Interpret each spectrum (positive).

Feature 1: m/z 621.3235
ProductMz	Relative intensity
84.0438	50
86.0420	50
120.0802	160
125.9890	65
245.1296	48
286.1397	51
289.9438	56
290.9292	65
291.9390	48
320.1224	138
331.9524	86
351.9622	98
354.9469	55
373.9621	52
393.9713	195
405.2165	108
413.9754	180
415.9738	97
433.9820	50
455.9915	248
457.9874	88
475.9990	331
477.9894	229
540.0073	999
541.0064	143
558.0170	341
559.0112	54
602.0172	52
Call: C29H45N6O9+; most likely C29H44N6O9 as [M+H]+. No structure assigned. Much of the strong signal is not assigned to this ion. RT 163 s.

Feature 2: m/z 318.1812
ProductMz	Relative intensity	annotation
86.0970	999	C5H12N+
100.0762	97	C5H10NO+
113.0705	61	C5H9N2O+
118.0640	66
118.0853	87	C5H12NO2+
119.0909	62
120.0694	58
127.0254	51
131.0912	51
137.0618	59
138.0576	61
146.0598	174	C9H8NO+ (loss of C8H16N2O2)
157.1326	178	C8H17N2O+ (loss of C9H7NO2)
158.0665	72
158.1305	71
159.0903	132
160.0404	60
168.1171	60
169.1350	51
176.9710	51
186.0831	77
188.0713	948	C11H10NO2+ (loss of C6H14N2O)
189.0740	73
190.0801	64
202.0910	59
212.0634	62
245.1134	80
251.1081	58
Call: Likely H-ile-trp-oh, CCC(C)C(N)C(=O)NC(Cc1c[nH]c2ccccc12)C(=O)O or a close isomer (C17H23N3O3, [M+H]+). RT 155 s.
Possible structures for C17H23N3O3 [M+H]+ (probability): H-ile-trp-oh, CCC(C)C(N)C(=O)NC(Cc1c[nH]c2ccccc12)C(=O)O (34%); Leu-Trp, CC(C)CC(N)C(=O)NC(Cc1c[nH]c2ccccc12)C(=O)O (10%); none of these (56%)

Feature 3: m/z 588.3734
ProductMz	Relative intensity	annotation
86.0969	685	C5H12N+
98.0621	103
167.1527	103
183.1492	679	C10H19N2O+
199.1828	342
201.1385	127	C13H17N2+
203.0834	113
211.1440	490	C11H19N2O2+
217.1329	635	C13H17N2O+
218.1347	201
231.1661	157
232.1722	165
235.1143	137
245.1292	999	C14H17N2O2+
246.1315	401
262.1748	107	C11H24N3O4+
263.0483	131
313.2041	163
324.2292	175	C17H30N3O3+
334.9031	105
358.2075	491	C15H28N5O5+
377.1114	119
396.1986	99
438.7905	129
441.3086	250
443.3052	145	C30H39N2O+ (loss of CH11N3O5)
471.2994	153
535.2647	119
Call: Best ion formula, uncertain: C31H50N5O6+. RT 191 s.
Possible structures for C31H49N5O6 [M+H]+ (probability): CCC(C)C(NC(=O)C(NC(=O)C1CCCN1C(=O)C(N)Cc1ccccc1)C(C)CC)C(=O)NC(C(=O)O)C(C)C (9%); CCC(C)C(NC(=O)C1CCCN1C(=O)C(N)Cc1ccccc1)C(=O)NC(CC(C)C)C(=O)NC(C(=O)O)C(C)C (8%); none of these (83%)

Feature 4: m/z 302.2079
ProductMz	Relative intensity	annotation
81.0704	39
84.0442	195	C4H6NO+
86.0608	64	C4H8NO+
86.0961	999	C5H12N+
87.1011	131
97.0810	40
100.0781	40
110.0632	52
120.0813	144	C8H10N+ (loss of C6H18N2O4)
127.0516	40
130.0541	66
132.0791	85
132.1011	233	C6H14NO2+ (loss of C8H14N2O2)
139.9910	51
140.0407	44
143.1180	660	C7H15N2O+ (loss of C7H13NO3)
144.0678	41
145.0996	76
149.0625	43
159.0921	123	C10H11N2+ (loss of C4H17NO4)
164.0701	54	C9H10NO2+ (loss of C5H18N2O2)
171.1109	57
181.1366	41
189.1260	120	C11H15N3+•
202.1138	57
224.0777	70
259.1503	46
275.0740	56
Call: C14H28N3O4+; most likely C14H27N3O4 as [M+H]+. No structure assigned. RT 153 s.
Possible structures for C14H27N3O4 [M+H]+ (probability): Gly-Leu-Leu, CC(C)CC(NC(=O)C(CC(C)C)NC(=O)CN)C(=O)O (19%); Gly-Leu-Ile, CCC(C)C(NC(=O)C(CC(C)C)NC(=O)CN)C(=O)O (11%); CC(C)CC(N)C(=O)NCC(=O)NC(CC(C)C)C(=O)O (9%); Gly-Ile-Ile, CCC(C)C(NC(=O)C(NC(=O)CN)C(C)CC)C(=O)O (7%); Gly-Ile-Leu, CCC(C)C(NC(=O)CN)C(=O)NC(CC(C)C)C(=O)O (7%); none of these (47%)

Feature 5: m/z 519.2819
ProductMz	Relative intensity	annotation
86.0970	492	C5H12N+
116.0714	956	C5H10NO2+
120.0805	245	C8H10N+
136.0757	983	C8H10NO+
169.1353	579
170.1362	134
181.0946	515
182.0988	375
197.1315	322	C15H17+
230.1176	158	C14H16NO2+
240.0951	164
258.1060	188
264.1345	160	C13H18N3O3+
271.1894	146	C15H27O4+
275.1040	336	C14H15N2O4+
292.1301	999	C14H18N3O4+
293.1313	243
313.6865	182
326.1679	158	C24H22O+•
349.2204	160
355.1624	199	C15H23N4O6+ (loss of C11H16O)
376.1521	158
382.2549	138
410.2550	152	C22H36NO6+ (loss of C4H3N3O)
421.1696	306	C19H25N4O7+ (loss of C7H14)
439.2860	170
448.2883	156
475.2181	223	C23H31N4O7+ (loss of C3H8)
Call: Best ion formula, uncertain: C26H39N4O7+. RT 166 s.

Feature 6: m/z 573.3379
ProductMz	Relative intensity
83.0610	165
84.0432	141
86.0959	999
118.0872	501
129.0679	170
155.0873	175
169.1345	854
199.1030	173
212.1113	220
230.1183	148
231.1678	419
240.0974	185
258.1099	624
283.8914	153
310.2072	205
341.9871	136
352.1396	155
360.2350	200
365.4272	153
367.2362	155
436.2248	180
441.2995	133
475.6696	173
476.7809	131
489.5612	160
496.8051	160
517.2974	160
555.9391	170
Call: Fragments with one fitting formula: 169.1345 C9H17N2O+, 118.0872 C5H12NO2+, 86.0959 C5H12N+, 83.0610 C4H7N2+. Possible markers: 86.0959 (leucine or isoleucine immonium). RT 199 s.

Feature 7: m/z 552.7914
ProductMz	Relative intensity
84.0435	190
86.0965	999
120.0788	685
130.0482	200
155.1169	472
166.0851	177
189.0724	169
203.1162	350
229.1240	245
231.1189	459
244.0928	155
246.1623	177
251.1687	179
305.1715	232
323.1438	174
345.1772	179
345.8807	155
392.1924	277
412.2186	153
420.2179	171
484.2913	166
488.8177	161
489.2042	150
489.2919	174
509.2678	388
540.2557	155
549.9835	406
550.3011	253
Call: Fragments with one fitting formula: 86.0965 C5H12N+, 84.0435 C4H6NO+. Possible markers: 86.0965 (leucine or isoleucine immonium), 84.0435 (glutamate or glutamine fragment). RT 170 s.

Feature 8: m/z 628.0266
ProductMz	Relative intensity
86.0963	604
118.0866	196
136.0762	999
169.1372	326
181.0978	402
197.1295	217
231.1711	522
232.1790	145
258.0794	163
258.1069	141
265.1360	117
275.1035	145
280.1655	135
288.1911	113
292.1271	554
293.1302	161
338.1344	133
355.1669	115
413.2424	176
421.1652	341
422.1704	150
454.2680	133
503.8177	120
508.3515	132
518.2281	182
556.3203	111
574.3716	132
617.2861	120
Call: Fragments with one fitting formula: 136.0762 C8H10NO+, 118.0866 C5H12NO2+, 86.0963 C5H12N+. Possible markers: 136.0762 (tyrosine immonium), 86.0963 (leucine or isoleucine immonium). RT 202 s.

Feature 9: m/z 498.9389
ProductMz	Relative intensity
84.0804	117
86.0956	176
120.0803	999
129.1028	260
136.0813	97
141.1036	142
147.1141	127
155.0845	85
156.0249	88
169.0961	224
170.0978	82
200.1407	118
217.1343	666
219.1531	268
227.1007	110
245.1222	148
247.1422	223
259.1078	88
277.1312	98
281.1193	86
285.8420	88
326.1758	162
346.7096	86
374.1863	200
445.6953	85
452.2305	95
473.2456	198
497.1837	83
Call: Fragments with one fitting formula: 129.1028 C6H13N2O+, 120.0803 C8H10N+, 86.0956 C5H12N+, 84.0804 C5H10N+. Possible markers: 120.0803 (phenylalanine immonium), 86.0956 (leucine or isoleucine immonium). RT 164 s.

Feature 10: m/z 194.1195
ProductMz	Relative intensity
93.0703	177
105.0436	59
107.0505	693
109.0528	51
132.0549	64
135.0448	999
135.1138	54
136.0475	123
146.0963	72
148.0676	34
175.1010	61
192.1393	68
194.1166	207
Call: Neutral losses: C3H9N to 135.0448. Fragments with one fitting formula: 93.0703 C7H9+. RT 361 s.

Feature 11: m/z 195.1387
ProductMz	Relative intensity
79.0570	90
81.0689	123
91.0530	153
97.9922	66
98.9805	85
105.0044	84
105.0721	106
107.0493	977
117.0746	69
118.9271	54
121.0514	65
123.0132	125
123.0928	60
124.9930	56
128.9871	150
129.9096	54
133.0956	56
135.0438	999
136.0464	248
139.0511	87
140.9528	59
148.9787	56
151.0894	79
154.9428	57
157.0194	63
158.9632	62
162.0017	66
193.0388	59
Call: Ion formula C12H19O2+; adduct and structure open. A better scan would help confirm this. Much of the strong signal is not assigned to this ion. RT 246 s.

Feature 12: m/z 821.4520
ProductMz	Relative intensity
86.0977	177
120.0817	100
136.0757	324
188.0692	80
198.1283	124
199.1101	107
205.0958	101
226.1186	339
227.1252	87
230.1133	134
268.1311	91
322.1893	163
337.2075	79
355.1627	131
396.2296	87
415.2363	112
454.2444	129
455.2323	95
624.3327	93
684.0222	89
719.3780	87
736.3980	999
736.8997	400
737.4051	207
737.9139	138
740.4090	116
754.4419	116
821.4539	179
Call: Fragments with one fitting formula: 120.0817 C8H10N+. RT 189 s.

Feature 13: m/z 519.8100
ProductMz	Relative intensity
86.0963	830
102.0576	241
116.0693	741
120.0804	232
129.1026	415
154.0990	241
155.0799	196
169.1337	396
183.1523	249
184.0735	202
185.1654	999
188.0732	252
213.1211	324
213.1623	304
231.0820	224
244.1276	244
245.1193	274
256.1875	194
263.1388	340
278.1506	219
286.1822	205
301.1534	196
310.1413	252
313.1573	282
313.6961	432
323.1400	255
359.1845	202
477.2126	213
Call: Fragments with one fitting formula: 129.1026 C6H13N2O+, 120.0804 C8H10N+, 86.0963 C5H12N+. Possible markers: 120.0804 (phenylalanine immonium). RT 159 s.

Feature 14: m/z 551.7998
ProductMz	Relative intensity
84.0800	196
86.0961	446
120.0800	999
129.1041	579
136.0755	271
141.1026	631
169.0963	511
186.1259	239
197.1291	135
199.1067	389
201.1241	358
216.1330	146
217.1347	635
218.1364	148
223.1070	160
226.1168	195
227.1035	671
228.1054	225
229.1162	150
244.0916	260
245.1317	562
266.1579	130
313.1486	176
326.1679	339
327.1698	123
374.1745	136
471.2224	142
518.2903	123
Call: Fragments with one fitting formula: 141.1026 C7H13N2O+, 120.0800 C8H10N+, 86.0961 C5H12N+, 84.0800 C5H10N+. Possible markers: 120.0800 (phenylalanine immonium), 86.0961 (leucine or isoleucine immonium), 84.0800 (lysine or pipecolate immonium). RT 154 s.

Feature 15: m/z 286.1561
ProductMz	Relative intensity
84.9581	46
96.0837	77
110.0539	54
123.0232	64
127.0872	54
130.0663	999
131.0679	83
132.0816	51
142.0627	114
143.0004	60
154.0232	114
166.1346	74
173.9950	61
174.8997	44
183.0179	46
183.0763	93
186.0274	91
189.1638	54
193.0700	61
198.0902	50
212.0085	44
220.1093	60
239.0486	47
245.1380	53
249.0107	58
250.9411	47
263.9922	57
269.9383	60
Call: Ion formula C16H20N3O2+; adduct and structure open. A better scan would help confirm this. RT 179 s.

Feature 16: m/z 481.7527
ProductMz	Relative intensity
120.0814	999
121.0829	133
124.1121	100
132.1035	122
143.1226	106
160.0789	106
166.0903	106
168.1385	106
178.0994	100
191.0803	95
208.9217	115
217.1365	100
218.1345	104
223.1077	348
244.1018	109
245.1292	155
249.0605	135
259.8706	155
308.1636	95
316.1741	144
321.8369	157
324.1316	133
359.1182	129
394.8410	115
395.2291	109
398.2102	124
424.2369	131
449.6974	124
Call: Fragments with one fitting formula: 168.1385 C10H18NO+, 124.1121 C8H14N+, 120.0814 C8H10N+. Possible markers: 120.0814 (phenylalanine immonium). RT 188 s.

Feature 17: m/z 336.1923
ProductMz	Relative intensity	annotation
84.0814	159	C5H10N+
86.0964	999	C5H12N+
88.0357	115
107.0513	117
120.0811	866	C8H10N+
141.1025	215	C7H13N2O+ (loss of C10H13NO3)
144.0813	119	C10H10N+ (loss of C7H16N2O4)
146.0776	108
156.1012	198	C8H14NO2+ (loss of C9H12N2O2)
159.0895	227
166.0838	312
167.0879	112
170.0613	123
171.0293	123
171.1177	162	C13H15+ (loss of C4H11N3O4)
181.0982	117	C9H13N2O2+ (loss of C8H13NO2)
191.1561	108
197.0778	119
201.1244	296	C9H17N2O3+ (loss of C8H9NO)
203.0831	173
210.0426	110
212.1089	240
221.1140	148
224.1083	155
229.1549	115	C11H21N2O3+ (loss of C6H5NO)
231.1097	108
234.9577	123
301.0816	137
Call: Best ion formula, uncertain: C17H26N3O4+. RT 155 s.
Possible structures for C17H25N3O4 [M+H]+ (probability): Leu-Gly-Phe, CC(C)CC(N)C(=O)NCC(=O)NC(Cc1ccccc1)C(=O)O (21%); Gly-Leu-Phe, CC(C)CC(NC(=O)CN)C(=O)NC(Cc1ccccc1)C(=O)O (10%); Ile-Gly-Phe, CCC(C)C(N)C(=O)NCC(=O)NC(Cc1ccccc1)C(=O)O (9%); Leu-Phe-Gly, CC(C)CC(N)C(=O)NC(Cc1ccccc1)C(=O)NCC(=O)O (4%); none of these (56%)

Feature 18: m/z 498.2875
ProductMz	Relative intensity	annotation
95.0859	163	C7H11+
119.0868	491
126.0228	508	C2H8NO3S+
130.8252	166
131.0869	212
133.0999	243
149.0965	155	C10H13O+
157.1028	384
161.1343	287
171.1176	193	C13H15+
208.0665	591
209.1347	422	C13H21S+
210.1454	240
213.1618	312
225.1671	566	C14H25S+
227.1444	524
227.1798	458	C17H23+
228.1447	254
254.2027	152	C19H26+•
283.2080	171	C17H31OS+
294.2223	166
313.6862	152
319.2500	378	C20H33NO2+•
337.2580	800	C17H37O6+ (loss of C9H7NS)
338.2641	295
453.2589	290
462.2649	999	C26H40NO4S+ (loss of 2 H2O)
463.2526	284	C26H39O5S+ (loss of H2O + NH3)
Call: C26H44NO6S+; most likely C26H43NO6S as [M+H]+. No structure assigned. RT 239 s.

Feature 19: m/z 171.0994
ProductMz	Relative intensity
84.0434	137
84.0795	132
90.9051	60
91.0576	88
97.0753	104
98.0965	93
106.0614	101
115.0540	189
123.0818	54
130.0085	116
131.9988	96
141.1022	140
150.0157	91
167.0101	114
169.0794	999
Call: Fragments with one fitting formula: 98.0965 C6H12N+, 97.0753 C5H9N2+. RT 149 s.

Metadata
Species: Prevotella bivia
Acquired on: maXis
Study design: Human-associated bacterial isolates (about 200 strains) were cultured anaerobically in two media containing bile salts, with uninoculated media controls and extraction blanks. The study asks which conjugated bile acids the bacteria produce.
Material: bacterial culture
Method: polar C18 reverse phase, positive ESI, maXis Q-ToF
Medium: fecal culture medium with bile salts
Strain: Prevotella bivia DNF00650
Extract: methanol
Time: 72 h anaerobic incubation
Dataset: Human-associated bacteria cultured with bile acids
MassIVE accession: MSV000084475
